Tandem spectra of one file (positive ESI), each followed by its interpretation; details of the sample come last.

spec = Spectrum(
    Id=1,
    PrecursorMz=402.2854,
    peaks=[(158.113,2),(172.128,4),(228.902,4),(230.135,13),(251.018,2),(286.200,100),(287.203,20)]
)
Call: [M+H]+ of C21H39NO6; best candidate, uncertain: butyl 3-[bis(3-butoxy-3-oxopropyl)amino]propanoate, CCCCOC(=O)CCN(CCC(=O)OCCCC)CCC(=O)OCCCC. RT 7.5 min.
Fragment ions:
m/z 286.200 C15H28NO4+
Chance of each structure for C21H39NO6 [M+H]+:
butyl 3-[bis(3-butoxy-3-oxopropyl)amino]propanoate, CCCCOC(=O)CCN(CCC(=O)OCCCC)CCC(=O)OCCCC (0.54)
CC(C)COC(=O)CCN(CCC(=O)OCC(C)C)CCC(=O)OCC(C)C (0.09)
other (0.37)

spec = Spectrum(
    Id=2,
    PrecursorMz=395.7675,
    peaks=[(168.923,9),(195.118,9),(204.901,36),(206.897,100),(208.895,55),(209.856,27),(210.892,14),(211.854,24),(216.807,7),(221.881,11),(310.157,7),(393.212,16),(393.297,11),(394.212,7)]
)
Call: Likely inorganic or metal-containing ion. RT 14.6 min.

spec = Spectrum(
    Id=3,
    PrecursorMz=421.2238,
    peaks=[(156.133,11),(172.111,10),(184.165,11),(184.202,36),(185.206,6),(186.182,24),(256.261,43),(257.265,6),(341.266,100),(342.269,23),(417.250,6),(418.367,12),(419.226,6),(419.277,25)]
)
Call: Best ion formula, uncertain: C18H38NaO7S+. RT 12.8 min.

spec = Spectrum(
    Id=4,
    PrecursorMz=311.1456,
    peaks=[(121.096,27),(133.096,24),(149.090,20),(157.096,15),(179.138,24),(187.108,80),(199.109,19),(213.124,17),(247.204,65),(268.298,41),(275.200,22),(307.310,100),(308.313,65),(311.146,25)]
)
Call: Best ion formula, uncertain: C14H24NaO6+. This spectrum alone may not be enough to confirm it. Much of the strong signal is not assigned to this ion. RT 9.0 min.

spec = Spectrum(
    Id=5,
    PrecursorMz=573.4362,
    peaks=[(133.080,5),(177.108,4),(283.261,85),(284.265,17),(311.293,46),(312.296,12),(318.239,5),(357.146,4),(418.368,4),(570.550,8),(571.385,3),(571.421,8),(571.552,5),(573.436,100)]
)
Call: Best ion formula, uncertain: C32H61O8+. RT 12.4 min.
Fragment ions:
m/z 573.436 C32H61O8+ precursor
m/z 311.293 C20H39O2+
m/z 283.261 C18H35O2+

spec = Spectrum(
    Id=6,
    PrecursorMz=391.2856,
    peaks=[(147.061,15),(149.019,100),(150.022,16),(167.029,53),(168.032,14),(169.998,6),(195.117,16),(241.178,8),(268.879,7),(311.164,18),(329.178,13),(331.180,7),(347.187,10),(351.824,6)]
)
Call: Composition C24H39O4+; not identified further. Much of the strong signal is not assigned to this ion. RT 15.8 min.

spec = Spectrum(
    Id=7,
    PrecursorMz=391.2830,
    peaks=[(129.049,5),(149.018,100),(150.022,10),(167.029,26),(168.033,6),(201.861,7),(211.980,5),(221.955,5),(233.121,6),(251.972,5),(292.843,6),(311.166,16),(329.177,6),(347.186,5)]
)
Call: Composition C24H39O4+; not identified further. Much of the strong signal is not assigned to this ion. RT 16.7 min.

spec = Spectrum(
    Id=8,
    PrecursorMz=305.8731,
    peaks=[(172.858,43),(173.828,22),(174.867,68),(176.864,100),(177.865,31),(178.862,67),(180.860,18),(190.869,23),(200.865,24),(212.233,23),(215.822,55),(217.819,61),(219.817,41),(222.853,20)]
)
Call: Likely inorganic or metal-containing ion. RT 14.4 min.

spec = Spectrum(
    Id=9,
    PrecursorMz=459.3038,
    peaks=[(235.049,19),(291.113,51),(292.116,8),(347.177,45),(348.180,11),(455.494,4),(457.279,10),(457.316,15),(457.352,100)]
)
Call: Composition C28H44O3P+; not identified further. A better scan would help confirm this. RT 12.7 min.

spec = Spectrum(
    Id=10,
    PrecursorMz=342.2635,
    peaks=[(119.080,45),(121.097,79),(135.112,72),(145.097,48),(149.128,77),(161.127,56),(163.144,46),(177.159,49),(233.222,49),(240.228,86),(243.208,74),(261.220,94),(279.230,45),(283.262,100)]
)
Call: Best ion formula, uncertain: C19H36NO4+. Much of the strong signal is not assigned to this ion. RT 9.0 min.

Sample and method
Source: Aspergillus niger
Acquired on: impact II
Study design: Aspergillus niger ATCC 1015 was grown in three different media (YPD, AF6 and EG:JM) to compare its metabolite profiles.
Run details: strain: ATCC 1015; medium: AF6
Project: Aspergillus niger ATCC 1015 in different media
Accession: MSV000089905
